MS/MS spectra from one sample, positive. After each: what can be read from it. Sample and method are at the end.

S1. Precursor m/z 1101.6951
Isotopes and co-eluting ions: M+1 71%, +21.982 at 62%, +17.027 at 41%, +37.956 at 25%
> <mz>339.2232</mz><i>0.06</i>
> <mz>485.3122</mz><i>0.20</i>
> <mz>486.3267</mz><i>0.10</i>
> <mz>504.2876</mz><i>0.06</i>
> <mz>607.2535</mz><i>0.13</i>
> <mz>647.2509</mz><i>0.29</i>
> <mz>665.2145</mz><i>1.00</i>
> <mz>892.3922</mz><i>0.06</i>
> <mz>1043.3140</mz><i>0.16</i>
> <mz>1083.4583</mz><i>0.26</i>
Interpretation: [M+H]+ of C60H92N8O11; a weak lead is Aureobasidin A, CCC(C)C1NC(=O)C2CCCN2C(=O)C(Cc2ccccc2)N(C)C(=O)C(Cc2ccccc2)NC(=O)C(C(C)C)N(C)C(=O)C(C(C)CC)OC(=O)C(C(C)(C)O)N(C)C(=O)C(CC(C)C)NC(=O)C(C(C)C)N(C)C1=O or something close to it. A better scan would help confirm this. Retention time: 2066 s. Energy setting: 35.
Candidates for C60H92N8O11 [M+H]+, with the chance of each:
  Aureobasidin A, CCC(C)C1NC(=O)C2CCCN2C(=O)C(Cc2ccccc2)N(C)C(=O)C(Cc2ccccc2)NC(=O)C(C(C)C)N(C)C(=O)C(C(C)CC)OC(=O)C(C(C)(C)O)N(C)C(=O)C(CC(C)C)NC(=O)C(C(C)C)N(C)C1=O 0.52
  CCC(C)C1OC(=O)C(C(C)(C)O)N(C)C(=O)C(CC(C)C)NC(=O)C(C(C)C)N(C)C(=O)C(CC(C)C)NC(=O)C2CCCN2C(=O)C(Cc2ccccc2)N(C)C(=O)C(Cc2ccccc2)NC(=O)C(C(C)C)N(C)C1=O 0.06
  CCC(C)C1NC(=O)C2CCCN2C(=O)C(Cc2ccccc2)N(C)C(=O)C(Cc2ccccc2)NC(=O)C(C(C)C)N(C)C(=O)C(C(C)CC)OC(=O)C(C(O)CC)N(C)C(=O)C(CC(C)C)NC(=O)C(C(C)C)N(C)C1=O 0.05
  CCC(C)C1NC(=O)C2CCCN2C(=O)C(Cc2ccccc2)N(C)C(=O)C(Cc2ccccc2)NC(=O)C(C(C)C)N(C)C(=O)C(C(C)CC)OC(=O)C(C(C)CO)N(C)C(=O)C(CC(C)C)NC(=O)C(C(C)C)N(C)C1=O 0.03
  none of these 0.34

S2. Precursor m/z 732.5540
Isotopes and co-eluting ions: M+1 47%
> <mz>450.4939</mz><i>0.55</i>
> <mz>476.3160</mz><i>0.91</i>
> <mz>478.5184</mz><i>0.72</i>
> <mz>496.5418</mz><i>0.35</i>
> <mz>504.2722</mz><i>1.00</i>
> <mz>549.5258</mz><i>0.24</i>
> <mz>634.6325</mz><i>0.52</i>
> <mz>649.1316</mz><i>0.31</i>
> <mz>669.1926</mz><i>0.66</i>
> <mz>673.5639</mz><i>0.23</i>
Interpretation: Ion formula probably C40H79NO8P+. A better scan would help confirm this. Retention time: 2066 s. Energy setting: 35.

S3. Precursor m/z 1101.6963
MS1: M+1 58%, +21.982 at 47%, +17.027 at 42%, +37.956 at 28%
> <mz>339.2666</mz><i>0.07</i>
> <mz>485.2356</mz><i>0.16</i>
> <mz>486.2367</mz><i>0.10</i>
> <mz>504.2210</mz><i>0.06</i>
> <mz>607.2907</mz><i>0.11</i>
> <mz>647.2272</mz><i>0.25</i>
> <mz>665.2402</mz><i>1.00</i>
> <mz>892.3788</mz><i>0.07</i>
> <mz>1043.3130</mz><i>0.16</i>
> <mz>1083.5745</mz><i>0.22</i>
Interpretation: [M+H]+ of C60H92N8O11; a weak lead is Aureobasidin A, CCC(C)C1NC(=O)C2CCCN2C(=O)C(Cc2ccccc2)N(C)C(=O)C(Cc2ccccc2)NC(=O)C(C(C)C)N(C)C(=O)C(C(C)CC)OC(=O)C(C(C)(C)O)N(C)C(=O)C(CC(C)C)NC(=O)C(C(C)C)N(C)C1=O or something close to it. A better scan would help confirm this. Retention time: 2068 s. Energy setting: 35.
Candidates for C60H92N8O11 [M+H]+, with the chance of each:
  Aureobasidin A, CCC(C)C1NC(=O)C2CCCN2C(=O)C(Cc2ccccc2)N(C)C(=O)C(Cc2ccccc2)NC(=O)C(C(C)C)N(C)C(=O)C(C(C)CC)OC(=O)C(C(C)(C)O)N(C)C(=O)C(CC(C)C)NC(=O)C(C(C)C)N(C)C1=O 0.52
  none of these 0.48

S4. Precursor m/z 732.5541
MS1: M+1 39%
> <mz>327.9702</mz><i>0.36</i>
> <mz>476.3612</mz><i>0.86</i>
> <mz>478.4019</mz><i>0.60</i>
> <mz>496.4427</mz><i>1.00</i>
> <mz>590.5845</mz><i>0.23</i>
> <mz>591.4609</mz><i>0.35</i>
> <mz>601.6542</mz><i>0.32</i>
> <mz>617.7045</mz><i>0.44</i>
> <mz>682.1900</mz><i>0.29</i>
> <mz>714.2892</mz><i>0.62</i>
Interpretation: Ion formula probably C40H79NO8P+. A better scan would help confirm this. Retention time: 2068 s. Energy setting: 35.

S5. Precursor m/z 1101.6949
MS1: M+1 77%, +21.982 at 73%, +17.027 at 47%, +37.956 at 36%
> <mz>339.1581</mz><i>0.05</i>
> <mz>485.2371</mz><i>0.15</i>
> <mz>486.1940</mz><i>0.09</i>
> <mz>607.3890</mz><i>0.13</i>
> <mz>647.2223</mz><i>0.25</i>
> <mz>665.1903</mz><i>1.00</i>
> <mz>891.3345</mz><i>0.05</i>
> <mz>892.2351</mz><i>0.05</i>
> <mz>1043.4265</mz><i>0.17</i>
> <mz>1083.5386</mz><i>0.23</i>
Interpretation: [M+H]+ of C60H92N8O11; probably Aureobasidin A, CCC(C)C1NC(=O)C2CCCN2C(=O)C(Cc2ccccc2)N(C)C(=O)C(Cc2ccccc2)NC(=O)C(C(C)C)N(C)C(=O)C(C(C)CC)OC(=O)C(C(C)(C)O)N(C)C(=O)C(CC(C)C)NC(=O)C(C(C)C)N(C)C1=O or a near isomer. A better scan would help confirm this. Retention time: 2069 s. Energy setting: 35.
Candidates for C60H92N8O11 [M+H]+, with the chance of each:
  Aureobasidin A, CCC(C)C1NC(=O)C2CCCN2C(=O)C(Cc2ccccc2)N(C)C(=O)C(Cc2ccccc2)NC(=O)C(C(C)C)N(C)C(=O)C(C(C)CC)OC(=O)C(C(C)(C)O)N(C)C(=O)C(CC(C)C)NC(=O)C(C(C)C)N(C)C1=O 0.40
  CCC(C)C1OC(=O)C(C(C)(C)O)N(C)C(=O)C(CC(C)C)NC(=O)C(C(C)C)N(C)C(=O)C(CC(C)C)NC(=O)C2CCCN2C(=O)C(Cc2ccccc2)N(C)C(=O)C(Cc2ccccc2)NC(=O)C(C(C)C)N(C)C1=O 0.05
  CCC(C)C1NC(=O)C2CCCN2C(=O)C(Cc2ccccc2)N(C)C(=O)C(Cc2ccccc2)NC(=O)C(C(C)C)N(C)C(=O)C(C(C)CC)OC(=O)C(C(C)CO)N(C)C(=O)C(CC(C)C)NC(=O)C(C(C)C)N(C)C1=O 0.03
  none of these 0.52

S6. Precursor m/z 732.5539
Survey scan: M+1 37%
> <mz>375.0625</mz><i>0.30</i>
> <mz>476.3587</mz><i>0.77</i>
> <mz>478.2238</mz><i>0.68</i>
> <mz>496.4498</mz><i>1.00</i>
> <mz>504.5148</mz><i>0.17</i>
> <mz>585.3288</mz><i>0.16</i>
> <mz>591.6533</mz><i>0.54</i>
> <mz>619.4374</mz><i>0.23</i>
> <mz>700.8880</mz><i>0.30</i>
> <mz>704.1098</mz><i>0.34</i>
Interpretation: Ion formula probably C40H79NO8P+. A better scan would help confirm this. Retention time: 2070 s. Energy setting: 35.

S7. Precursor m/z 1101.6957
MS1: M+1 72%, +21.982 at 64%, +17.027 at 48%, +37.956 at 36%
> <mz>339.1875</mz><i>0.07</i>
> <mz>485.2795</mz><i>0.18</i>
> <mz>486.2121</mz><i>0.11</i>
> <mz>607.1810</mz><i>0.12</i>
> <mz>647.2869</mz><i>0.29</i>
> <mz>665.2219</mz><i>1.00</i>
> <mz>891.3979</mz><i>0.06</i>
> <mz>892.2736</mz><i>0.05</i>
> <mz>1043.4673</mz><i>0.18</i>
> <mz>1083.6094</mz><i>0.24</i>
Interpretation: [M+H]+ of C60H92N8O11; probably Aureobasidin A, CCC(C)C1NC(=O)C2CCCN2C(=O)C(Cc2ccccc2)N(C)C(=O)C(Cc2ccccc2)NC(=O)C(C(C)C)N(C)C(=O)C(C(C)CC)OC(=O)C(C(C)(C)O)N(C)C(=O)C(CC(C)C)NC(=O)C(C(C)C)N(C)C1=O or a near isomer. A better scan would help confirm this. Retention time: 2071 s. Energy setting: 35.
Candidates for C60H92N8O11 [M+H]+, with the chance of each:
  Aureobasidin A, CCC(C)C1NC(=O)C2CCCN2C(=O)C(Cc2ccccc2)N(C)C(=O)C(Cc2ccccc2)NC(=O)C(C(C)C)N(C)C(=O)C(C(C)CC)OC(=O)C(C(C)(C)O)N(C)C(=O)C(CC(C)C)NC(=O)C(C(C)C)N(C)C1=O 0.40
  CCC(C)C1OC(=O)C(C(C)(C)O)N(C)C(=O)C(CC(C)C)NC(=O)C(C(C)C)N(C)C(=O)C(CC(C)C)NC(=O)C2CCCN2C(=O)C(Cc2ccccc2)N(C)C(=O)C(Cc2ccccc2)NC(=O)C(C(C)C)N(C)C1=O 0.05
  CCC(C)C1NC(=O)C2CCCN2C(=O)C(Cc2ccccc2)N(C)C(=O)C(Cc2ccccc2)NC(=O)C(C(C)C)N(C)C(=O)C(C(C)CC)OC(=O)C(C(C)CO)N(C)C(=O)C(CC(C)C)NC(=O)C(C(C)C)N(C)C1=O 0.03
  none of these 0.52

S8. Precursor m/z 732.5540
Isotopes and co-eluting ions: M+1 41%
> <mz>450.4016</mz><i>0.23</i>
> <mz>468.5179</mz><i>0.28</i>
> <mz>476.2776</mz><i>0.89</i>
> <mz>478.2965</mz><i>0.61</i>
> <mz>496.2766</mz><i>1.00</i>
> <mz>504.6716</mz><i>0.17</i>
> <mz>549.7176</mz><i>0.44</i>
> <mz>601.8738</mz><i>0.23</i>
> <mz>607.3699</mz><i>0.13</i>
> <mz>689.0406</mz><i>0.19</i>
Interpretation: Ion formula probably C40H79NO8P+. A better scan would help confirm this. Some main peaks are unassigned, so the spectrum may be mixed. Retention time: 2071 s. Energy setting: 35.

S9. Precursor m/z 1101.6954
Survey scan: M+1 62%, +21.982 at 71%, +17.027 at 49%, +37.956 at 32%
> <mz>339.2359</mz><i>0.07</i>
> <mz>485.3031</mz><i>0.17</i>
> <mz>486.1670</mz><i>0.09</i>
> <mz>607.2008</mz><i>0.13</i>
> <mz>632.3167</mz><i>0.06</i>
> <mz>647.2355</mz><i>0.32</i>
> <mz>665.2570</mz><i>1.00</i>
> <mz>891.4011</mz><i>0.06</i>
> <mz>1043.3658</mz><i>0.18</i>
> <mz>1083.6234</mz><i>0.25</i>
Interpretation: [M+H]+ of C60H92N8O11; probably Aureobasidin A, CCC(C)C1NC(=O)C2CCCN2C(=O)C(Cc2ccccc2)N(C)C(=O)C(Cc2ccccc2)NC(=O)C(C(C)C)N(C)C(=O)C(C(C)CC)OC(=O)C(C(C)(C)O)N(C)C(=O)C(CC(C)C)NC(=O)C(C(C)C)N(C)C1=O or a near isomer. A better scan would help confirm this. Retention time: 2073 s. Energy setting: 35.
Candidates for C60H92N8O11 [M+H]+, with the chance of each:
  Aureobasidin A, CCC(C)C1NC(=O)C2CCCN2C(=O)C(Cc2ccccc2)N(C)C(=O)C(Cc2ccccc2)NC(=O)C(C(C)C)N(C)C(=O)C(C(C)CC)OC(=O)C(C(C)(C)O)N(C)C(=O)C(CC(C)C)NC(=O)C(C(C)C)N(C)C1=O 0.40
  CCC(C)C1OC(=O)C(C(C)(C)O)N(C)C(=O)C(CC(C)C)NC(=O)C(C(C)C)N(C)C(=O)C(CC(C)C)NC(=O)C2CCCN2C(=O)C(Cc2ccccc2)N(C)C(=O)C(Cc2ccccc2)NC(=O)C(C(C)C)N(C)C1=O 0.05
  CCC(C)C1NC(=O)C2CCCN2C(=O)C(Cc2ccccc2)N(C)C(=O)C(Cc2ccccc2)NC(=O)C(C(C)C)N(C)C(=O)C(C(C)CC)OC(=O)C(C(C)CO)N(C)C(=O)C(CC(C)C)NC(=O)C(C(C)C)N(C)C1=O 0.03
  none of these 0.52

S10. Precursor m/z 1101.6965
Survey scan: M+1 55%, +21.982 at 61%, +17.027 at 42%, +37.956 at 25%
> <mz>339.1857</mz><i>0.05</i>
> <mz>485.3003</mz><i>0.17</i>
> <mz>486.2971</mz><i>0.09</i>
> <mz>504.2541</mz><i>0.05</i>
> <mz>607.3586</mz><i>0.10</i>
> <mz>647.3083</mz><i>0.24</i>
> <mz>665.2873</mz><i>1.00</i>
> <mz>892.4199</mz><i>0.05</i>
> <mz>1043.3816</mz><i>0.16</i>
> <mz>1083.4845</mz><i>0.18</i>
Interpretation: [M+H]+ of C60H92N8O11; a weak lead is Aureobasidin A, CCC(C)C1NC(=O)C2CCCN2C(=O)C(Cc2ccccc2)N(C)C(=O)C(Cc2ccccc2)NC(=O)C(C(C)C)N(C)C(=O)C(C(C)CC)OC(=O)C(C(C)(C)O)N(C)C(=O)C(CC(C)C)NC(=O)C(C(C)C)N(C)C1=O or something close to it. Retention time: 2075 s. Energy setting: 35.
Candidates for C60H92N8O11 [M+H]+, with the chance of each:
  Aureobasidin A, CCC(C)C1NC(=O)C2CCCN2C(=O)C(Cc2ccccc2)N(C)C(=O)C(Cc2ccccc2)NC(=O)C(C(C)C)N(C)C(=O)C(C(C)CC)OC(=O)C(C(C)(C)O)N(C)C(=O)C(CC(C)C)NC(=O)C(C(C)C)N(C)C1=O 0.56
  none of these 0.44

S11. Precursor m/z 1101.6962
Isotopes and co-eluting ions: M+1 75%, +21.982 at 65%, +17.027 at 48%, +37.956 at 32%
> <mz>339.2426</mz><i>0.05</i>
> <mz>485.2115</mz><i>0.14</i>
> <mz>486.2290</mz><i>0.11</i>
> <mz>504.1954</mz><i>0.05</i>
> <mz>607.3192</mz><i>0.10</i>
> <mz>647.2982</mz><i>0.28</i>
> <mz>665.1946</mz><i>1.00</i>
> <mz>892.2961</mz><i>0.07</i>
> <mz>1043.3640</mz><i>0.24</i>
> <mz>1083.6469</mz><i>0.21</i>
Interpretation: [M+H]+ of C60H92N8O11; a weak lead is Aureobasidin A, CCC(C)C1NC(=O)C2CCCN2C(=O)C(Cc2ccccc2)N(C)C(=O)C(Cc2ccccc2)NC(=O)C(C(C)C)N(C)C(=O)C(C(C)CC)OC(=O)C(C(C)(C)O)N(C)C(=O)C(CC(C)C)NC(=O)C(C(C)C)N(C)C1=O or something close to it. Retention time: 2076 s. Energy setting: 35.
Candidates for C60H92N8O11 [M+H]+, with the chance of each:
  Aureobasidin A, CCC(C)C1NC(=O)C2CCCN2C(=O)C(Cc2ccccc2)N(C)C(=O)C(Cc2ccccc2)NC(=O)C(C(C)C)N(C)C(=O)C(C(C)CC)OC(=O)C(C(C)(C)O)N(C)C(=O)C(CC(C)C)NC(=O)C(C(C)C)N(C)C1=O 0.58
  none of these 0.42

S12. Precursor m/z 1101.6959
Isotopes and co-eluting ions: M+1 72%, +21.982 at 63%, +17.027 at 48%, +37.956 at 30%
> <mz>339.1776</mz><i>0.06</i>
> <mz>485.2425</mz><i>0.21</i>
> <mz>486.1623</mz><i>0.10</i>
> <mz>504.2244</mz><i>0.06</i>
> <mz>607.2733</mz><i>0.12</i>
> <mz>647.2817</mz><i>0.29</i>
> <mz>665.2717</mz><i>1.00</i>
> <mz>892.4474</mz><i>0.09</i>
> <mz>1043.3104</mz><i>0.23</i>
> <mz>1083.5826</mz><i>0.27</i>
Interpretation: [M+H]+ of C60H92N8O11; a weak lead is Aureobasidin A, CCC(C)C1NC(=O)C2CCCN2C(=O)C(Cc2ccccc2)N(C)C(=O)C(Cc2ccccc2)NC(=O)C(C(C)C)N(C)C(=O)C(C(C)CC)OC(=O)C(C(C)(C)O)N(C)C(=O)C(CC(C)C)NC(=O)C(C(C)C)N(C)C1=O or something close to it. Retention time: 2080 s. Energy setting: 35.

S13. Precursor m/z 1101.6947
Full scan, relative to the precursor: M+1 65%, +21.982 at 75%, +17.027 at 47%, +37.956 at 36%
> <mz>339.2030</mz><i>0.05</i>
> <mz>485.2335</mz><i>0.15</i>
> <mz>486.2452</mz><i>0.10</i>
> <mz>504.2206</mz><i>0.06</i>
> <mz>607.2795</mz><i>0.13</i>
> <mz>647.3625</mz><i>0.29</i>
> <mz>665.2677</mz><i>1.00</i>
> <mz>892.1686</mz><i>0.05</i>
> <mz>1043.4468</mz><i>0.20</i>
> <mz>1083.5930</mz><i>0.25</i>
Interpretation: [M+H]+ of C60H92N8O11; a weak lead is Aureobasidin A, CCC(C)C1NC(=O)C2CCCN2C(=O)C(Cc2ccccc2)N(C)C(=O)C(Cc2ccccc2)NC(=O)C(C(C)C)N(C)C(=O)C(C(C)CC)OC(=O)C(C(C)(C)O)N(C)C(=O)C(CC(C)C)NC(=O)C(C(C)C)N(C)C1=O or something close to it. Retention time: 2083 s. Energy setting: 35.
Candidates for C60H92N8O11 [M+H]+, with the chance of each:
  Aureobasidin A, CCC(C)C1NC(=O)C2CCCN2C(=O)C(Cc2ccccc2)N(C)C(=O)C(Cc2ccccc2)NC(=O)C(C(C)C)N(C)C(=O)C(C(C)CC)OC(=O)C(C(C)(C)O)N(C)C(=O)C(CC(C)C)NC(=O)C(C(C)C)N(C)C1=O 0.32
  CCC(C)C1OC(=O)C(C(C)(C)O)N(C)C(=O)C(CC(C)C)NC(=O)C(C(C)C)N(C)C(=O)C(CC(C)C)NC(=O)C2CCCN2C(=O)C(Cc2ccccc2)N(C)C(=O)C(Cc2ccccc2)NC(=O)C(C(C)C)N(C)C1=O 0.04
  none of these 0.64

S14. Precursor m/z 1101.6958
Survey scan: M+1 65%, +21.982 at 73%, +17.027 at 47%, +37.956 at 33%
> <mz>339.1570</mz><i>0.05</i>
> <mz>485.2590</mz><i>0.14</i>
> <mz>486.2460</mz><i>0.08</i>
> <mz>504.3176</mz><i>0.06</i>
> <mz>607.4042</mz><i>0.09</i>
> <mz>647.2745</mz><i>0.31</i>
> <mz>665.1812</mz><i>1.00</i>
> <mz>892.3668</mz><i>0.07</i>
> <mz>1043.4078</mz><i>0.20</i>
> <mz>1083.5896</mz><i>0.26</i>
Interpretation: Ion formula probably C60H93N8O11+. A better scan would help confirm this. Some main peaks are unassigned, so the spectrum may be mixed. Retention time: 2090 s. Energy setting: 35.

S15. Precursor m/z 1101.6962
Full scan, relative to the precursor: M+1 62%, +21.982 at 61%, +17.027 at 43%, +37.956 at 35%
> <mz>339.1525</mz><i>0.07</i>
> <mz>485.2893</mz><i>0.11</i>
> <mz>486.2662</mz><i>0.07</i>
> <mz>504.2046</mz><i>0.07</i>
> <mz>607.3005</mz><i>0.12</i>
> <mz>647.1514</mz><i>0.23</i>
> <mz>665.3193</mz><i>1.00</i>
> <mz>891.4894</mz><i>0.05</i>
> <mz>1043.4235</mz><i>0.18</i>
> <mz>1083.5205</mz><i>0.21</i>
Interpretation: [M+H]+ of C60H92N8O11; a weak lead is Aureobasidin A, CCC(C)C1NC(=O)C2CCCN2C(=O)C(Cc2ccccc2)N(C)C(=O)C(Cc2ccccc2)NC(=O)C(C(C)C)N(C)C(=O)C(C(C)CC)OC(=O)C(C(C)(C)O)N(C)C(=O)C(CC(C)C)NC(=O)C(C(C)C)N(C)C1=O or something close to it. A better scan would help confirm this. Retention time: 2092 s. Energy setting: 35.
Candidates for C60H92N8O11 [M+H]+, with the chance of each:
  Aureobasidin A, CCC(C)C1NC(=O)C2CCCN2C(=O)C(Cc2ccccc2)N(C)C(=O)C(Cc2ccccc2)NC(=O)C(C(C)C)N(C)C(=O)C(C(C)CC)OC(=O)C(C(C)(C)O)N(C)C(=O)C(CC(C)C)NC(=O)C(C(C)C)N(C)C1=O 0.58
  CCC(C)C1OC(=O)C(C(C)(C)O)N(C)C(=O)C(CC(C)C)NC(=O)C(C(C)C)N(C)C(=O)C(CC(C)C)NC(=O)C2CCCN2C(=O)C(Cc2ccccc2)N(C)C(=O)C(Cc2ccccc2)NC(=O)C(C(C)C)N(C)C1=O 0.06
  CCC(C)C1NC(=O)C2CCCN2C(=O)C(Cc2ccccc2)N(C)C(=O)C(Cc2ccccc2)NC(=O)C(C(C)C)N(C)C(=O)C(C(C)CC)OC(=O)C(C(O)CC)N(C)C(=O)C(CC(C)C)NC(=O)C(C(C)C)N(C)C1=O 0.03
  none of these 0.33

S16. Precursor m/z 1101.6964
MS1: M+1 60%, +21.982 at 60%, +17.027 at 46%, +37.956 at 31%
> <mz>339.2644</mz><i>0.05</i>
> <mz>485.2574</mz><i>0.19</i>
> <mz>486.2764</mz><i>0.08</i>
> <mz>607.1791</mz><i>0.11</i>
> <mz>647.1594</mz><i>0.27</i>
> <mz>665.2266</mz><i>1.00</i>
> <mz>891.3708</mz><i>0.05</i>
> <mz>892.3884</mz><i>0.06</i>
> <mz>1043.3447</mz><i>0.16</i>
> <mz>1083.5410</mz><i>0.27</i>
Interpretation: [M+H]+ of C60H92N8O11; a weak lead is Aureobasidin A, CCC(C)C1NC(=O)C2CCCN2C(=O)C(Cc2ccccc2)N(C)C(=O)C(Cc2ccccc2)NC(=O)C(C(C)C)N(C)C(=O)C(C(C)CC)OC(=O)C(C(C)(C)O)N(C)C(=O)C(CC(C)C)NC(=O)C(C(C)C)N(C)C1=O or something close to it. A better scan would help confirm this. Retention time: 2093 s. Energy setting: 35.
Candidates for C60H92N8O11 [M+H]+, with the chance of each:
  Aureobasidin A, CCC(C)C1NC(=O)C2CCCN2C(=O)C(Cc2ccccc2)N(C)C(=O)C(Cc2ccccc2)NC(=O)C(C(C)C)N(C)C(=O)C(C(C)CC)OC(=O)C(C(C)(C)O)N(C)C(=O)C(CC(C)C)NC(=O)C(C(C)C)N(C)C1=O 0.58
  CCC(C)C1OC(=O)C(C(C)(C)O)N(C)C(=O)C(CC(C)C)NC(=O)C(C(C)C)N(C)C(=O)C(CC(C)C)NC(=O)C2CCCN2C(=O)C(Cc2ccccc2)N(C)C(=O)C(Cc2ccccc2)NC(=O)C(C(C)C)N(C)C1=O 0.06
  CCC(C)C1NC(=O)C2CCCN2C(=O)C(Cc2ccccc2)N(C)C(=O)C(Cc2ccccc2)NC(=O)C(C(C)C)N(C)C(=O)C(C(C)CC)OC(=O)C(C(O)CC)N(C)C(=O)C(CC(C)C)NC(=O)C(C(C)C)N(C)C1=O 0.03
  none of these 0.33

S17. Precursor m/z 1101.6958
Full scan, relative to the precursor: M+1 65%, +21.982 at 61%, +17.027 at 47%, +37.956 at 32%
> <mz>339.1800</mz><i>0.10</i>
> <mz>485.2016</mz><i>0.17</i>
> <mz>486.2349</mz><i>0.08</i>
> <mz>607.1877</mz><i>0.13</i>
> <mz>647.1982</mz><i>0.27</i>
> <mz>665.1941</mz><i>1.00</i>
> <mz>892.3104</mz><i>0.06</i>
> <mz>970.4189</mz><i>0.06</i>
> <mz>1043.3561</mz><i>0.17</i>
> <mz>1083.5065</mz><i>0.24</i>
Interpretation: Ion formula probably C60H93N8O11+. Retention time: 2095 s. Energy setting: 35.
Candidates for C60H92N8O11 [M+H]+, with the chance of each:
  Aureobasidin A, CCC(C)C1NC(=O)C2CCCN2C(=O)C(Cc2ccccc2)N(C)C(=O)C(Cc2ccccc2)NC(=O)C(C(C)C)N(C)C(=O)C(C(C)CC)OC(=O)C(C(C)(C)O)N(C)C(=O)C(CC(C)C)NC(=O)C(C(C)C)N(C)C1=O 0.30
  none of these 0.70

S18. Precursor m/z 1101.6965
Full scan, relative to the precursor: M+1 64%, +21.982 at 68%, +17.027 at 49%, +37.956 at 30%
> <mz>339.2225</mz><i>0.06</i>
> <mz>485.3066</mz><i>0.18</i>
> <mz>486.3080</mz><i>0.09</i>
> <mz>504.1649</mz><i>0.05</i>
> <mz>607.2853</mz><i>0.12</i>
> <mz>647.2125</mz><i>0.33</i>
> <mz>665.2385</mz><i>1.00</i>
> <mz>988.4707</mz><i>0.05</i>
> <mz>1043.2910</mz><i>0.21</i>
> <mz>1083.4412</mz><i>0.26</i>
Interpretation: Ion formula probably C60H93N8O11+. Retention time: 2097 s. Energy setting: 35.
Candidates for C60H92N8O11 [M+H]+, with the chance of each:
  Aureobasidin A, CCC(C)C1NC(=O)C2CCCN2C(=O)C(Cc2ccccc2)N(C)C(=O)C(Cc2ccccc2)NC(=O)C(C(C)C)N(C)C(=O)C(C(C)CC)OC(=O)C(C(C)(C)O)N(C)C(=O)C(CC(C)C)NC(=O)C(C(C)C)N(C)C1=O 0.24
  none of these 0.76

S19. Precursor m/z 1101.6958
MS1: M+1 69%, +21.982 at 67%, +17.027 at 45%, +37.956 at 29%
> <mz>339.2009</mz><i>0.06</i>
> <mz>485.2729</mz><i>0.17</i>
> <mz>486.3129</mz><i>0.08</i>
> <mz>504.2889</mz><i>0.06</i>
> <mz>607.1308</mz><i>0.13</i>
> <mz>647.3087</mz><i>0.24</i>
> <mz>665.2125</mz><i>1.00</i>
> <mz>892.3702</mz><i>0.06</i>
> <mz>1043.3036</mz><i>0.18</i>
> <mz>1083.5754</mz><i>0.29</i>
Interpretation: [M+H]+ of C60H92N8O11; a weak lead is Aureobasidin A, CCC(C)C1NC(=O)C2CCCN2C(=O)C(Cc2ccccc2)N(C)C(=O)C(Cc2ccccc2)NC(=O)C(C(C)C)N(C)C(=O)C(C(C)CC)OC(=O)C(C(C)(C)O)N(C)C(=O)C(CC(C)C)NC(=O)C(C(C)C)N(C)C1=O or something close to it. A better scan would help confirm this. Retention time: 2099 s. Energy setting: 35.
Candidates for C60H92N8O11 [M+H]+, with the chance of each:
  Aureobasidin A, CCC(C)C1NC(=O)C2CCCN2C(=O)C(Cc2ccccc2)N(C)C(=O)C(Cc2ccccc2)NC(=O)C(C(C)C)N(C)C(=O)C(C(C)CC)OC(=O)C(C(C)(C)O)N(C)C(=O)C(CC(C)C)NC(=O)C(C(C)C)N(C)C1=O 0.58
  CCC(C)C1OC(=O)C(C(C)(C)O)N(C)C(=O)C(CC(C)C)NC(=O)C(C(C)C)N(C)C(=O)C(CC(C)C)NC(=O)C2CCCN2C(=O)C(Cc2ccccc2)N(C)C(=O)C(Cc2ccccc2)NC(=O)C(C(C)C)N(C)C1=O 0.06
  CCC(C)C1NC(=O)C2CCCN2C(=O)C(Cc2ccccc2)N(C)C(=O)C(Cc2ccccc2)NC(=O)C(C(C)C)N(C)C(=O)C(C(C)CC)OC(=O)C(C(O)CC)N(C)C(=O)C(CC(C)C)NC(=O)C(C(C)C)N(C)C1=O 0.03
  none of these 0.33

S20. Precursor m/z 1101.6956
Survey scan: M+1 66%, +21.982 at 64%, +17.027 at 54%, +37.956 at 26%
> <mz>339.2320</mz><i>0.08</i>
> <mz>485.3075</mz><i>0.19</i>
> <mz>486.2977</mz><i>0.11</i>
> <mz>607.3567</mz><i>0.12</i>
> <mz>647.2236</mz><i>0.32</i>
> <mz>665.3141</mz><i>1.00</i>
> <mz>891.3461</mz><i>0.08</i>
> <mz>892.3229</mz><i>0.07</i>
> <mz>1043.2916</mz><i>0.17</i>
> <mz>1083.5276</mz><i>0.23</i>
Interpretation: [M+H]+ of C60H92N8O11; a weak lead is Aureobasidin A, CCC(C)C1NC(=O)C2CCCN2C(=O)C(Cc2ccccc2)N(C)C(=O)C(Cc2ccccc2)NC(=O)C(C(C)C)N(C)C(=O)C(C(C)CC)OC(=O)C(C(C)(C)O)N(C)C(=O)C(CC(C)C)NC(=O)C(C(C)C)N(C)C1=O or something close to it. Class: Peptidomimetics. Retention time: 2100 s. Energy setting: 35.
Candidates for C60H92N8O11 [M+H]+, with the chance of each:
  Aureobasidin A, CCC(C)C1NC(=O)C2CCCN2C(=O)C(Cc2ccccc2)N(C)C(=O)C(Cc2ccccc2)NC(=O)C(C(C)C)N(C)C(=O)C(C(C)CC)OC(=O)C(C(C)(C)O)N(C)C(=O)C(CC(C)C)NC(=O)C(C(C)C)N(C)C1=O 0.62
  CCC(C)C1OC(=O)C(C(C)(C)O)N(C)C(=O)C(CC(C)C)NC(=O)C(C(C)C)N(C)C(=O)C(CC(C)C)NC(=O)C2CCCN2C(=O)C(Cc2ccccc2)N(C)C(=O)C(Cc2ccccc2)NC(=O)C(C(C)C)N(C)C1=O 0.08
  CCC(C)C1NC(=O)C2CCCN2C(=O)C(Cc2ccccc2)N(C)C(=O)C(Cc2ccccc2)NC(=O)C(C(C)C)N(C)C(=O)C(C(C)CC)OC(=O)C(C(O)CC)N(C)C(=O)C(CC(C)C)NC(=O)C(C(C)C)N(C)C1=O 0.04
  CCC(C)C1NC(=O)C2CCCN2C(=O)C(Cc2ccccc2)N(C)C(=O)C(Cc2ccccc2)NC(=O)C(C(C)C)N(C)C(=O)C(C(C)CC)OC(=O)C(C(C)CO)N(C)C(=O)C(CC(C)C)NC(=O)C(C(C)C)N(C)C1=O 0.03
  none of these 0.23

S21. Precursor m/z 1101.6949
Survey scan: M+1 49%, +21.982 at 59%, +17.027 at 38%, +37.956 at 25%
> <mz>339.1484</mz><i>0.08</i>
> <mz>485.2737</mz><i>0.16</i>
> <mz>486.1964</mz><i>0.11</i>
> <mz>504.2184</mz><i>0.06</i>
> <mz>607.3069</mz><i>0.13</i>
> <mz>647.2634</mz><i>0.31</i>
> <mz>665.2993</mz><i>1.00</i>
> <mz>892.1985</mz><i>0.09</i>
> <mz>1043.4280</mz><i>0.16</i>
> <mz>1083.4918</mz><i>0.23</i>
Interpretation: [M+H]+ of C60H92N8O11; a weak lead is Aureobasidin A, CCC(C)C1NC(=O)C2CCCN2C(=O)C(Cc2ccccc2)N(C)C(=O)C(Cc2ccccc2)NC(=O)C(C(C)C)N(C)C(=O)C(C(C)CC)OC(=O)C(C(C)(C)O)N(C)C(=O)C(CC(C)C)NC(=O)C(C(C)C)N(C)C1=O or something close to it. A better scan would help confirm this. Retention time: 2102 s. Energy setting: 35.
Candidates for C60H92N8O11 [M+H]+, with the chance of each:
  Aureobasidin A, CCC(C)C1NC(=O)C2CCCN2C(=O)C(Cc2ccccc2)N(C)C(=O)C(Cc2ccccc2)NC(=O)C(C(C)C)N(C)C(=O)C(C(C)CC)OC(=O)C(C(C)(C)O)N(C)C(=O)C(CC(C)C)NC(=O)C(C(C)C)N(C)C1=O 0.58
  CCC(C)C1OC(=O)C(C(C)(C)O)N(C)C(=O)C(CC(C)C)NC(=O)C(C(C)C)N(C)C(=O)C(CC(C)C)NC(=O)C2CCCN2C(=O)C(Cc2ccccc2)N(C)C(=O)C(Cc2ccccc2)NC(=O)C(C(C)C)N(C)C1=O 0.06
  CCC(C)C1NC(=O)C2CCCN2C(=O)C(Cc2ccccc2)N(C)C(=O)C(Cc2ccccc2)NC(=O)C(C(C)C)N(C)C(=O)C(C(C)CC)OC(=O)C(C(O)CC)N(C)C(=O)C(CC(C)C)NC(=O)C(C(C)C)N(C)C1=O 0.03
  none of these 0.33

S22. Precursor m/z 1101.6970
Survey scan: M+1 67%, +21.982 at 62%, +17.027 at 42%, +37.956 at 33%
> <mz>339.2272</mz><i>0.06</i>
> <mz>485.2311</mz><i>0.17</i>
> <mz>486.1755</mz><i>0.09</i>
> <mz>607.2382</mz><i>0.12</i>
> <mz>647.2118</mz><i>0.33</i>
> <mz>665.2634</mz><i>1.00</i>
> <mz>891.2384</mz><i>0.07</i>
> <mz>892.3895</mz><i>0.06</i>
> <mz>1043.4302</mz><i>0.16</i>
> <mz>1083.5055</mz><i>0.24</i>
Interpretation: [M+H]+ of C60H92N8O11; a weak lead is Aureobasidin A, CCC(C)C1NC(=O)C2CCCN2C(=O)C(Cc2ccccc2)N(C)C(=O)C(Cc2ccccc2)NC(=O)C(C(C)C)N(C)C(=O)C(C(C)CC)OC(=O)C(C(C)(C)O)N(C)C(=O)C(CC(C)C)NC(=O)C(C(C)C)N(C)C1=O or something close to it. A better scan would help confirm this. Retention time: 2104 s. Energy setting: 35.
Candidates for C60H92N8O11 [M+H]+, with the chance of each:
  Aureobasidin A, CCC(C)C1NC(=O)C2CCCN2C(=O)C(Cc2ccccc2)N(C)C(=O)C(Cc2ccccc2)NC(=O)C(C(C)C)N(C)C(=O)C(C(C)CC)OC(=O)C(C(C)(C)O)N(C)C(=O)C(CC(C)C)NC(=O)C(C(C)C)N(C)C1=O 0.58
  CCC(C)C1OC(=O)C(C(C)(C)O)N(C)C(=O)C(CC(C)C)NC(=O)C(C(C)C)N(C)C(=O)C(CC(C)C)NC(=O)C2CCCN2C(=O)C(Cc2ccccc2)N(C)C(=O)C(Cc2ccccc2)NC(=O)C(C(C)C)N(C)C1=O 0.06
  CCC(C)C1NC(=O)C2CCCN2C(=O)C(Cc2ccccc2)N(C)C(=O)C(Cc2ccccc2)NC(=O)C(C(C)C)N(C)C(=O)C(C(C)CC)OC(=O)C(C(O)CC)N(C)C(=O)C(CC(C)C)NC(=O)C(C(C)C)N(C)C1=O 0.03
  none of these 0.33

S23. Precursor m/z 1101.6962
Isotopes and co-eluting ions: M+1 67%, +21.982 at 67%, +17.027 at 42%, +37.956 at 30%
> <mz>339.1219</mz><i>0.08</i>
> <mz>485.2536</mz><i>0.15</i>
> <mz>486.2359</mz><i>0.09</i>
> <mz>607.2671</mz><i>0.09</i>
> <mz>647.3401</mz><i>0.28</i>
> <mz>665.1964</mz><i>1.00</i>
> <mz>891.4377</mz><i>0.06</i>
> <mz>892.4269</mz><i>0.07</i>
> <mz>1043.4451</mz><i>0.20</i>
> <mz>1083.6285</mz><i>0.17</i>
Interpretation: [M+H]+ of C60H92N8O11; a weak lead is Aureobasidin A, CCC(C)C1NC(=O)C2CCCN2C(=O)C(Cc2ccccc2)N(C)C(=O)C(Cc2ccccc2)NC(=O)C(C(C)C)N(C)C(=O)C(C(C)CC)OC(=O)C(C(C)(C)O)N(C)C(=O)C(CC(C)C)NC(=O)C(C(C)C)N(C)C1=O or something close to it. Retention time: 2106 s. Energy setting: 35.
Candidates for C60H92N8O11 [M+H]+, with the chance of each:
  Aureobasidin A, CCC(C)C1NC(=O)C2CCCN2C(=O)C(Cc2ccccc2)N(C)C(=O)C(Cc2ccccc2)NC(=O)C(C(C)C)N(C)C(=O)C(C(C)CC)OC(=O)C(C(C)(C)O)N(C)C(=O)C(CC(C)C)NC(=O)C(C(C)C)N(C)C1=O 0.32
  CCC(C)C1OC(=O)C(C(C)(C)O)N(C)C(=O)C(CC(C)C)NC(=O)C(C(C)C)N(C)C(=O)C(CC(C)C)NC(=O)C2CCCN2C(=O)C(Cc2ccccc2)N(C)C(=O)C(Cc2ccccc2)NC(=O)C(C(C)C)N(C)C1=O 0.04
  none of these 0.64

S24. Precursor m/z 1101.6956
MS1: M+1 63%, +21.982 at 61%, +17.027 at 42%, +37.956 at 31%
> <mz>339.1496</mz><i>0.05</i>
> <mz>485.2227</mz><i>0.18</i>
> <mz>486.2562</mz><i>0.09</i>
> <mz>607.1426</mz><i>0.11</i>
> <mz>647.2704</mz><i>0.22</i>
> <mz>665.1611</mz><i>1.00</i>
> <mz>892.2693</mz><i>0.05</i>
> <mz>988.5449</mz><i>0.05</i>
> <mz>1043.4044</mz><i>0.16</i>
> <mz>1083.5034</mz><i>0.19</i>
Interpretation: Ion formula probably C60H93N8O11+. A better scan would help confirm this. Some main peaks are unassigned, so the spectrum may be mixed. Retention time: 2107 s. Energy setting: 35.

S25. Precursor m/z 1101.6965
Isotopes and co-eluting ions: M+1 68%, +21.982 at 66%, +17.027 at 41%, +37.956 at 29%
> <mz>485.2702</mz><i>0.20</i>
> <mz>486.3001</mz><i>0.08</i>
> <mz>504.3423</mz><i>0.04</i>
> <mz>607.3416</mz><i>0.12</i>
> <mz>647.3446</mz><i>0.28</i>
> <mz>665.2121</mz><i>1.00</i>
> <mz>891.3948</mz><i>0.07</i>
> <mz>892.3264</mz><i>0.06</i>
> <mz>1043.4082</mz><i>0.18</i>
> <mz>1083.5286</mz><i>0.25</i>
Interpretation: [M+H]+ of C60H92N8O11; a weak lead is Aureobasidin A, CCC(C)C1NC(=O)C2CCCN2C(=O)C(Cc2ccccc2)N(C)C(=O)C(Cc2ccccc2)NC(=O)C(C(C)C)N(C)C(=O)C(C(C)CC)OC(=O)C(C(C)(C)O)N(C)C(=O)C(CC(C)C)NC(=O)C(C(C)C)N(C)C1=O or something close to it. A better scan would help confirm this. Retention time: 2109 s. Energy setting: 35.
Candidates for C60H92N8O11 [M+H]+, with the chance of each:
  Aureobasidin A, CCC(C)C1NC(=O)C2CCCN2C(=O)C(Cc2ccccc2)N(C)C(=O)C(Cc2ccccc2)NC(=O)C(C(C)C)N(C)C(=O)C(C(C)CC)OC(=O)C(C(C)(C)O)N(C)C(=O)C(CC(C)C)NC(=O)C(C(C)C)N(C)C1=O 0.58
  CCC(C)C1OC(=O)C(C(C)(C)O)N(C)C(=O)C(CC(C)C)NC(=O)C(C(C)C)N(C)C(=O)C(CC(C)C)NC(=O)C2CCCN2C(=O)C(Cc2ccccc2)N(C)C(=O)C(Cc2ccccc2)NC(=O)C(C(C)C)N(C)C1=O 0.06
  CCC(C)C1NC(=O)C2CCCN2C(=O)C(Cc2ccccc2)N(C)C(=O)C(Cc2ccccc2)NC(=O)C(C(C)C)N(C)C(=O)C(C(C)CC)OC(=O)C(C(O)CC)N(C)C(=O)C(CC(C)C)NC(=O)C(C(C)C)N(C)C1=O 0.03
  none of these 0.33

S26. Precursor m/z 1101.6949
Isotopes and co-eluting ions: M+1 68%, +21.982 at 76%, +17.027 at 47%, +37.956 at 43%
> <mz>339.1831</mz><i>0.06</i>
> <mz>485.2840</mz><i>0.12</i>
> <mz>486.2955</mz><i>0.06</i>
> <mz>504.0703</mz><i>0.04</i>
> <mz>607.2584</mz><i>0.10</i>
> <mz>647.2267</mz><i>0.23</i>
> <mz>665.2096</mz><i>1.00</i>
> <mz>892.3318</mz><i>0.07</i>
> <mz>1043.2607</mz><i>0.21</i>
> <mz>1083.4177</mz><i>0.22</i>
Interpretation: [M+H]+ of C60H92N8O11; a weak lead is Aureobasidin A, CCC(C)C1NC(=O)C2CCCN2C(=O)C(Cc2ccccc2)N(C)C(=O)C(Cc2ccccc2)NC(=O)C(C(C)C)N(C)C(=O)C(C(C)CC)OC(=O)C(C(C)(C)O)N(C)C(=O)C(CC(C)C)NC(=O)C(C(C)C)N(C)C1=O or something close to it. A better scan would help confirm this. Retention time: 2111 s. Energy setting: 35.
Candidates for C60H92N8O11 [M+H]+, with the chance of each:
  Aureobasidin A, CCC(C)C1NC(=O)C2CCCN2C(=O)C(Cc2ccccc2)N(C)C(=O)C(Cc2ccccc2)NC(=O)C(C(C)C)N(C)C(=O)C(C(C)CC)OC(=O)C(C(C)(C)O)N(C)C(=O)C(CC(C)C)NC(=O)C(C(C)C)N(C)C1=O 0.58
  CCC(C)C1OC(=O)C(C(C)(C)O)N(C)C(=O)C(CC(C)C)NC(=O)C(C(C)C)N(C)C(=O)C(CC(C)C)NC(=O)C2CCCN2C(=O)C(Cc2ccccc2)N(C)C(=O)C(Cc2ccccc2)NC(=O)C(C(C)C)N(C)C1=O 0.06
  CCC(C)C1NC(=O)C2CCCN2C(=O)C(Cc2ccccc2)N(C)C(=O)C(Cc2ccccc2)NC(=O)C(C(C)C)N(C)C(=O)C(C(C)CC)OC(=O)C(C(O)CC)N(C)C(=O)C(CC(C)C)NC(=O)C(C(C)C)N(C)C1=O 0.03
  none of these 0.33

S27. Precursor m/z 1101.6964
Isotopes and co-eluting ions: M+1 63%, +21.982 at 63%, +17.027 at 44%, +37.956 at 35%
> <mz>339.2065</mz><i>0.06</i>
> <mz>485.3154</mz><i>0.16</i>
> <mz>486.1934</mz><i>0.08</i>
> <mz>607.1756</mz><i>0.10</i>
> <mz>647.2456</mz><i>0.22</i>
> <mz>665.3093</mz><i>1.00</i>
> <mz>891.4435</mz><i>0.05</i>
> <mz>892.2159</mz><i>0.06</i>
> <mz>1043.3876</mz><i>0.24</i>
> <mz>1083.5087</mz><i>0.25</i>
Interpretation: [M+H]+ of C60H92N8O11; a weak lead is Aureobasidin A, CCC(C)C1NC(=O)C2CCCN2C(=O)C(Cc2ccccc2)N(C)C(=O)C(Cc2ccccc2)NC(=O)C(C(C)C)N(C)C(=O)C(C(C)CC)OC(=O)C(C(C)(C)O)N(C)C(=O)C(CC(C)C)NC(=O)C(C(C)C)N(C)C1=O or something close to it. Retention time: 2116 s. Energy setting: 35.
Candidates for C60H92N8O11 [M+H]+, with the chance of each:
  Aureobasidin A, CCC(C)C1NC(=O)C2CCCN2C(=O)C(Cc2ccccc2)N(C)C(=O)C(Cc2ccccc2)NC(=O)C(C(C)C)N(C)C(=O)C(C(C)CC)OC(=O)C(C(C)(C)O)N(C)C(=O)C(CC(C)C)NC(=O)C(C(C)C)N(C)C1=O 0.56
  none of these 0.44

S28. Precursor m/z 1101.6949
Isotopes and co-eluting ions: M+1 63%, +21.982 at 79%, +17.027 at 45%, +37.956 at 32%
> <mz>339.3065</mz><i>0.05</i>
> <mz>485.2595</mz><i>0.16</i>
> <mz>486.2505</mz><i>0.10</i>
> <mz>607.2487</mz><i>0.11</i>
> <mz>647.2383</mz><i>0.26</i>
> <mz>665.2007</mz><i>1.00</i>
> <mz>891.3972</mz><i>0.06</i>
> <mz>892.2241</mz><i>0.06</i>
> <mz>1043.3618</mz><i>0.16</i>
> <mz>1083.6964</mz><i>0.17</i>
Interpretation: [M+H]+ of C60H92N8O11; a weak lead is Aureobasidin A, CCC(C)C1NC(=O)C2CCCN2C(=O)C(Cc2ccccc2)N(C)C(=O)C(Cc2ccccc2)NC(=O)C(C(C)C)N(C)C(=O)C(C(C)CC)OC(=O)C(C(C)(C)O)N(C)C(=O)C(CC(C)C)NC(=O)C(C(C)C)N(C)C1=O or something close to it. A better scan would help confirm this. Retention time: 2118 s. Energy setting: 35.
Candidates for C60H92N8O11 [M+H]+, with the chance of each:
  Aureobasidin A, CCC(C)C1NC(=O)C2CCCN2C(=O)C(Cc2ccccc2)N(C)C(=O)C(Cc2ccccc2)NC(=O)C(C(C)C)N(C)C(=O)C(C(C)CC)OC(=O)C(C(C)(C)O)N(C)C(=O)C(CC(C)C)NC(=O)C(C(C)C)N(C)C1=O 0.52
  none of these 0.48

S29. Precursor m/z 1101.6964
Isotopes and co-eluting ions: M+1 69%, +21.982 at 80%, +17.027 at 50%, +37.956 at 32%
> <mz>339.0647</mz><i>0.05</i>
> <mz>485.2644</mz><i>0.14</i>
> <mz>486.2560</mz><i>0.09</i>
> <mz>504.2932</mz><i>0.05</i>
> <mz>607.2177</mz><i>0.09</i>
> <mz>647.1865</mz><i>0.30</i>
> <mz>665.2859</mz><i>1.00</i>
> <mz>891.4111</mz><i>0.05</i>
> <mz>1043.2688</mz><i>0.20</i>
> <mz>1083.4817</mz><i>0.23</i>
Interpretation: [M+H]+ of C60H92N8O11; a weak lead is Aureobasidin A, CCC(C)C1NC(=O)C2CCCN2C(=O)C(Cc2ccccc2)N(C)C(=O)C(Cc2ccccc2)NC(=O)C(C(C)C)N(C)C(=O)C(C(C)CC)OC(=O)C(C(C)(C)O)N(C)C(=O)C(CC(C)C)NC(=O)C(C(C)C)N(C)C1=O or something close to it. A better scan would help confirm this. Retention time: 2120 s. Energy setting: 35.
Candidates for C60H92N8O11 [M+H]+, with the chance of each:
  Aureobasidin A, CCC(C)C1NC(=O)C2CCCN2C(=O)C(Cc2ccccc2)N(C)C(=O)C(Cc2ccccc2)NC(=O)C(C(C)C)N(C)C(=O)C(C(C)CC)OC(=O)C(C(C)(C)O)N(C)C(=O)C(CC(C)C)NC(=O)C(C(C)C)N(C)C1=O 0.52
  none of these 0.48

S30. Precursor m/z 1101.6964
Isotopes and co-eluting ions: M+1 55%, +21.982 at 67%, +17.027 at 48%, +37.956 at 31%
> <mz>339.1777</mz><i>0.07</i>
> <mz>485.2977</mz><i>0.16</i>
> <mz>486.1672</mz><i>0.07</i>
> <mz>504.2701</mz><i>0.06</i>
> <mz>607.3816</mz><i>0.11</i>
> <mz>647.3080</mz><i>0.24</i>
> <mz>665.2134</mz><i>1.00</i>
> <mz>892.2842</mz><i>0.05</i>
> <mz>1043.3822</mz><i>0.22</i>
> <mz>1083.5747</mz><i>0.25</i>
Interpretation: [M+H]+ of C60H92N8O11; a weak lead is Aureobasidin A, CCC(C)C1NC(=O)C2CCCN2C(=O)C(Cc2ccccc2)N(C)C(=O)C(Cc2ccccc2)NC(=O)C(C(C)C)N(C)C(=O)C(C(C)CC)OC(=O)C(C(C)(C)O)N(C)C(=O)C(CC(C)C)NC(=O)C(C(C)C)N(C)C1=O or something close to it. A better scan would help confirm this. Retention time: 2121 s. Energy setting: 35.
Candidates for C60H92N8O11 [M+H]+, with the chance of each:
  Aureobasidin A, CCC(C)C1NC(=O)C2CCCN2C(=O)C(Cc2ccccc2)N(C)C(=O)C(Cc2ccccc2)NC(=O)C(C(C)C)N(C)C(=O)C(C(C)CC)OC(=O)C(C(C)(C)O)N(C)C(=O)C(CC(C)C)NC(=O)C(C(C)C)N(C)C1=O 0.52
  none of these 0.48

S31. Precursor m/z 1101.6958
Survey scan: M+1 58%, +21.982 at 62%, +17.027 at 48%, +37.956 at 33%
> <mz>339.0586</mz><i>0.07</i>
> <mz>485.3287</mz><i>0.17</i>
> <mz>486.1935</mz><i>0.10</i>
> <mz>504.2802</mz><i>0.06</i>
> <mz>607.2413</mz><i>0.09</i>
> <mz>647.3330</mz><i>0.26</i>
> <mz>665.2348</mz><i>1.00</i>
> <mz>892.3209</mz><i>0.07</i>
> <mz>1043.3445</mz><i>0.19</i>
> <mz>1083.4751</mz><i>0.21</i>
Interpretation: [M+H]+ of C60H92N8O11; a weak lead is Aureobasidin A, CCC(C)C1NC(=O)C2CCCN2C(=O)C(Cc2ccccc2)N(C)C(=O)C(Cc2ccccc2)NC(=O)C(C(C)C)N(C)C(=O)C(C(C)CC)OC(=O)C(C(C)(C)O)N(C)C(=O)C(CC(C)C)NC(=O)C(C(C)C)N(C)C1=O or something close to it. A better scan would help confirm this. Retention time: 2123 s. Energy setting: 35.
Candidates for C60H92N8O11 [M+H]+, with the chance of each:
  Aureobasidin A, CCC(C)C1NC(=O)C2CCCN2C(=O)C(Cc2ccccc2)N(C)C(=O)C(Cc2ccccc2)NC(=O)C(C(C)C)N(C)C(=O)C(C(C)CC)OC(=O)C(C(C)(C)O)N(C)C(=O)C(CC(C)C)NC(=O)C(C(C)C)N(C)C1=O 0.52
  none of these 0.48

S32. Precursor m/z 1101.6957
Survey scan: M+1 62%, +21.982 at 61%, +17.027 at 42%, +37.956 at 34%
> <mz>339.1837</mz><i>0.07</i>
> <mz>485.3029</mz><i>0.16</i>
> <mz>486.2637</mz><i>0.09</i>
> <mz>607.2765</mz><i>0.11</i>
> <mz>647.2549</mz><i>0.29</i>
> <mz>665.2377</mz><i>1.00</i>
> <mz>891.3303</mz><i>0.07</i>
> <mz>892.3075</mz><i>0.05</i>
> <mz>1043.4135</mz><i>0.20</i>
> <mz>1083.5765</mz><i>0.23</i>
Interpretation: [M+H]+ of C60H92N8O11; a weak lead is Aureobasidin A, CCC(C)C1NC(=O)C2CCCN2C(=O)C(Cc2ccccc2)N(C)C(=O)C(Cc2ccccc2)NC(=O)C(C(C)C)N(C)C(=O)C(C(C)CC)OC(=O)C(C(C)(C)O)N(C)C(=O)C(CC(C)C)NC(=O)C(C(C)C)N(C)C1=O or something close to it. A better scan would help confirm this. Retention time: 2125 s. Energy setting: 35.
Candidates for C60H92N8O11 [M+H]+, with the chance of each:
  Aureobasidin A, CCC(C)C1NC(=O)C2CCCN2C(=O)C(Cc2ccccc2)N(C)C(=O)C(Cc2ccccc2)NC(=O)C(C(C)C)N(C)C(=O)C(C(C)CC)OC(=O)C(C(C)(C)O)N(C)C(=O)C(CC(C)C)NC(=O)C(C(C)C)N(C)C1=O 0.52
  none of these 0.48

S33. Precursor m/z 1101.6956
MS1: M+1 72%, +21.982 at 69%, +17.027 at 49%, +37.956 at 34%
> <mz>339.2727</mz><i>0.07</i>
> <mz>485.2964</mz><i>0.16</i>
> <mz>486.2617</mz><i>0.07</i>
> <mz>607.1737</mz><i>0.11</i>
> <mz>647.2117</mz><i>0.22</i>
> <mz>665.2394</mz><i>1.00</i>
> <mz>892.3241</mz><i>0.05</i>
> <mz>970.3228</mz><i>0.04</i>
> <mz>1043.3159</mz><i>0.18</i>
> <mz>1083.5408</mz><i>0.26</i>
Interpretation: [M+H]+ of C60H92N8O11; a weak lead is Aureobasidin A, CCC(C)C1NC(=O)C2CCCN2C(=O)C(Cc2ccccc2)N(C)C(=O)C(Cc2ccccc2)NC(=O)C(C(C)C)N(C)C(=O)C(C(C)CC)OC(=O)C(C(C)(C)O)N(C)C(=O)C(CC(C)C)NC(=O)C(C(C)C)N(C)C1=O or something close to it. A better scan would help confirm this. Retention time: 2127 s. Energy setting: 35.
Candidates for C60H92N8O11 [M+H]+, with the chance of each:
  Aureobasidin A, CCC(C)C1NC(=O)C2CCCN2C(=O)C(Cc2ccccc2)N(C)C(=O)C(Cc2ccccc2)NC(=O)C(C(C)C)N(C)C(=O)C(C(C)CC)OC(=O)C(C(C)(C)O)N(C)C(=O)C(CC(C)C)NC(=O)C(C(C)C)N(C)C1=O 0.52
  none of these 0.48

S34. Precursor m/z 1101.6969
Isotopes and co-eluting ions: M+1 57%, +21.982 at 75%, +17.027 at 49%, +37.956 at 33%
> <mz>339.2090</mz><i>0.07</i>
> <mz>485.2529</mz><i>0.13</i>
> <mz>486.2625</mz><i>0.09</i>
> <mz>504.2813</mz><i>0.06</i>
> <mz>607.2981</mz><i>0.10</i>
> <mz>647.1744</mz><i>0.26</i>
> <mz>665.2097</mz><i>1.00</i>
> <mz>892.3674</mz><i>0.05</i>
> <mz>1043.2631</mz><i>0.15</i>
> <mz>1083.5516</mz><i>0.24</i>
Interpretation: [M+H]+ of C60H92N8O11; a weak lead is Aureobasidin A, CCC(C)C1NC(=O)C2CCCN2C(=O)C(Cc2ccccc2)N(C)C(=O)C(Cc2ccccc2)NC(=O)C(C(C)C)N(C)C(=O)C(C(C)CC)OC(=O)C(C(C)(C)O)N(C)C(=O)C(CC(C)C)NC(=O)C(C(C)C)N(C)C1=O or something close to it. A better scan would help confirm this. Retention time: 2128 s. Energy setting: 35.
Candidates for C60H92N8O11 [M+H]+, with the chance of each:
  Aureobasidin A, CCC(C)C1NC(=O)C2CCCN2C(=O)C(Cc2ccccc2)N(C)C(=O)C(Cc2ccccc2)NC(=O)C(C(C)C)N(C)C(=O)C(C(C)CC)OC(=O)C(C(C)(C)O)N(C)C(=O)C(CC(C)C)NC(=O)C(C(C)C)N(C)C1=O 0.52
  none of these 0.48

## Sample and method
Source given for the study: Spinacia oleracea
MS platform: LTQ-FT (Thermo Fisher Scientific)
Sample: treatment: UV cut film; tissue: leaf; cultivar: Wasesaradaakari; organism: Spinacia oleracea
